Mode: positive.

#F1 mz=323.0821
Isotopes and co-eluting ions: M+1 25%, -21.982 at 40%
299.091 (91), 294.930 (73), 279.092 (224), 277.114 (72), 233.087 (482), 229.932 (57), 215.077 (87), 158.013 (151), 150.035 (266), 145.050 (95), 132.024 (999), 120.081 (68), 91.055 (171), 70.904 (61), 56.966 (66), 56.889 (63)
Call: Mass differences fit CO2 to 279.092. Low-mass fragments fit 120.081 C8H10N+, 91.055 C7H7+. Formula: undetermined. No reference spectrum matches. Observed at 216 s. CE 55.

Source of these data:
Organism or sample type: Bacteroides fragilis
Mass spectrometer: Thermo Q-Exactive HF
Study design: Stable isotope-resolved metabolomics of polyamine biosynthesis by gut microbes. Fecal microbes from healthy humans and mice, and single Bacteroides strains, were incubated anaerobically with 13C-labelled inulin. Human and mouse microbiomes are compared.
Run details: material: microbial cells; treatment: 13C-labelled inulin tracer; strain: ATCC 25285; method: Fmoc-derivatization-LC-HRMS; time: 24 h
Dataset: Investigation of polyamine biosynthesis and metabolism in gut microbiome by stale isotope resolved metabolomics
